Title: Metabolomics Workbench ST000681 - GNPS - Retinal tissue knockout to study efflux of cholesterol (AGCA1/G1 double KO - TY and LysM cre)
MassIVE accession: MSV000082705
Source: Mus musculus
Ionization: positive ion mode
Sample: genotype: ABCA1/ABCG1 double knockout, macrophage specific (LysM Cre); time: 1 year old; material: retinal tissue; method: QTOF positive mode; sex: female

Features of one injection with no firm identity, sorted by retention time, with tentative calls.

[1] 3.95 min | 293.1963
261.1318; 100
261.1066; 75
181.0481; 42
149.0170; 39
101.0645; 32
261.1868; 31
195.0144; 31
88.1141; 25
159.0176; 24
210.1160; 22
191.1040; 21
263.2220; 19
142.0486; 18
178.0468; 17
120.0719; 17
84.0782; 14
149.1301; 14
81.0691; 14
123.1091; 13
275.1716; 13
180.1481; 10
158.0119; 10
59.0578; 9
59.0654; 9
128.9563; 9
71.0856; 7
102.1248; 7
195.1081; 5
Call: By mass alone: 81.0691 C6H9+, 71.0856 C5H11+.

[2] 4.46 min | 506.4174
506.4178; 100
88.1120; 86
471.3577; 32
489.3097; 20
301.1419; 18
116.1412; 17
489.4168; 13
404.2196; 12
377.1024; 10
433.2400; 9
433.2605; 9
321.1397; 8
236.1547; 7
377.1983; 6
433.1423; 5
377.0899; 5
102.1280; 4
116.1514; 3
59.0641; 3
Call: By mass alone: 102.1280 C6H16N+, 88.1120 C5H14N+.

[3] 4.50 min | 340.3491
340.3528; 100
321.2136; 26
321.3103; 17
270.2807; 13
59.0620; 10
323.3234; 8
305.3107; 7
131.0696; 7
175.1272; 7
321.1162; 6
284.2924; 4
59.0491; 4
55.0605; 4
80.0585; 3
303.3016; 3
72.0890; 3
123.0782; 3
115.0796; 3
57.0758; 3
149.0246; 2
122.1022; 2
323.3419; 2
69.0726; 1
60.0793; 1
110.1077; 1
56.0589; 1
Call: Neutral losses: NH3 to 323.3234, H2O + NH3 to 305.3107. By mass alone: 59.0491 C3H7O+.

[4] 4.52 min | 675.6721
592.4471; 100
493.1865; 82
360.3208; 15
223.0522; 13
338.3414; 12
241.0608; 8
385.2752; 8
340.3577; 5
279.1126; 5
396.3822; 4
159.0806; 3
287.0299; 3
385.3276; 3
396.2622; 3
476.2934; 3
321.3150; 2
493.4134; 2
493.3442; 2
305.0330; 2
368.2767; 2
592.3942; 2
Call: Best ion formula, uncertain: C44H87N2O2+. A better scan would help confirm this. Some main peaks are unassigned, so the spectrum may be mixed.

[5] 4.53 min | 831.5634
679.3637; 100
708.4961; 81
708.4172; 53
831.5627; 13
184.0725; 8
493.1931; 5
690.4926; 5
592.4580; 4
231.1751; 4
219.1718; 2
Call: Best ion formula, uncertain: C47H80N2O8P+. Some main peaks are unassigned, so the spectrum may be mixed.

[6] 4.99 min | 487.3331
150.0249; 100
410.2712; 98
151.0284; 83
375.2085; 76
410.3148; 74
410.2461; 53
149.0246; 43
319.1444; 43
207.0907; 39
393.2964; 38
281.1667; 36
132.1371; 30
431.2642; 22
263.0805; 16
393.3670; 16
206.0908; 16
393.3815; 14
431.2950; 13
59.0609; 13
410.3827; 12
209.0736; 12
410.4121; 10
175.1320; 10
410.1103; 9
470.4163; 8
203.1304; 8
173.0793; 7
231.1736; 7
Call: By mass alone: 132.1371 C7H18NO+, 59.0609 C2H7N2+.

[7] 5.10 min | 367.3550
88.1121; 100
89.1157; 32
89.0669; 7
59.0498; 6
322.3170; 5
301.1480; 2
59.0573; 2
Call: Best ion formula, uncertain: C24H47O2+. Some main peaks are unassigned, so the spectrum may be mixed.

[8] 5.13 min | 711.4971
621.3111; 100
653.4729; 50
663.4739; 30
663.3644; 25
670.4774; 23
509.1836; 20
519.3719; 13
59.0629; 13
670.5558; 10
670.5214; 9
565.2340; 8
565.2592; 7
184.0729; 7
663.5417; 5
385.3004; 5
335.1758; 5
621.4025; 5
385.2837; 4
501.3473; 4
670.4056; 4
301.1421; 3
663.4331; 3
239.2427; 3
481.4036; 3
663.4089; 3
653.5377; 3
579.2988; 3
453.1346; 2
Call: Best ion formula, uncertain: C40H72O8P+. This ion alone may not settle the call. Some main peaks are unassigned, so the spectrum may be mixed.

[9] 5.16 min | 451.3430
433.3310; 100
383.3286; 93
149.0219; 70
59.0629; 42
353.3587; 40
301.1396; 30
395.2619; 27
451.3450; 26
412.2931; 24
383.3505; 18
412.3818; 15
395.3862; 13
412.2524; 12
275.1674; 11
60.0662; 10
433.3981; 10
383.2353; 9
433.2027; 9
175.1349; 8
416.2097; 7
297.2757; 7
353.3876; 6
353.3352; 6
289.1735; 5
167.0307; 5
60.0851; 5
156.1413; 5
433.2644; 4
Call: Best ion formula, uncertain: C27H47O5+.

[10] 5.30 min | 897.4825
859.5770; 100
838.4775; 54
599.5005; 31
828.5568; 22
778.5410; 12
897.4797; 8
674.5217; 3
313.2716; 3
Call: Best ion formula, uncertain: C45H79KO13P+. This ion alone may not settle the call. Some main peaks are unassigned, so the spectrum may be mixed.

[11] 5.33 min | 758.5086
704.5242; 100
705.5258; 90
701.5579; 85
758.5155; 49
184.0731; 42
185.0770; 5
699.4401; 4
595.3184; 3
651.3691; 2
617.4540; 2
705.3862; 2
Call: Best ion formula, uncertain: C42H74NNaO7P+. This ion alone may not settle the call. Some main peaks are unassigned, so the spectrum may be mixed.

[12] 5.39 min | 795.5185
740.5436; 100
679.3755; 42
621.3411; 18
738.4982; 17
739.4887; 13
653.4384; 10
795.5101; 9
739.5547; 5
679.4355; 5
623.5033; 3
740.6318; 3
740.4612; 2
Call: Best ion formula, uncertain: C44H76O10P+. This ion alone may not settle the call.

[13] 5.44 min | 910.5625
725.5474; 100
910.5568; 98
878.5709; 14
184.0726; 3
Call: Best ion formula, uncertain: C52H81NO10P+.

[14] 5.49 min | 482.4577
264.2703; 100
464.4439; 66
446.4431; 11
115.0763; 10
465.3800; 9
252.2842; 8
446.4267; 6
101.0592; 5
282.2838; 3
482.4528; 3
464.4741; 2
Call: Ion formula C30H60NO3+; adduct and structure open. A better scan would help confirm this.

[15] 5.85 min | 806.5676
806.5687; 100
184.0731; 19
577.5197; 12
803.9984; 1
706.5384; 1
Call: Ion C46H81NO8P+, likely [M+H]+ of C46H80NO8P; structure open. Likely class: Glycerophospholipids.
Peak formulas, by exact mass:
- 806.5687 C46H81NO8P+ precursor
- 577.5197 C37H69O4+
- 184.0731 C5H15NO4P+

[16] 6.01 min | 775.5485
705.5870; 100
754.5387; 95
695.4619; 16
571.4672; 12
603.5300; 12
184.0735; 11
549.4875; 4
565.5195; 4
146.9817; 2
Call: Best ion formula, uncertain: C42H80O10P+. Some main peaks are unassigned, so the spectrum may be mixed.

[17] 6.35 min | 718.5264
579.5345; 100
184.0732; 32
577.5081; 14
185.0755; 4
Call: Formula candidates: C34H78N3O8P2+ 0.11. Neutral losses: C2H8NO4P to 577.5081.

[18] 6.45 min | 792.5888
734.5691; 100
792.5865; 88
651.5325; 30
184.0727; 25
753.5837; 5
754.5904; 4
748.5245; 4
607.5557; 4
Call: Best ion formula, uncertain: C46H83NO7P+.

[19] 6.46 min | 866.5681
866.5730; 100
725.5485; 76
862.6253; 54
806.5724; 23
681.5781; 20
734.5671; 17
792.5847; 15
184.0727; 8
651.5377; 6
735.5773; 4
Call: Best ion formula, uncertain: C51H81NO8P+.
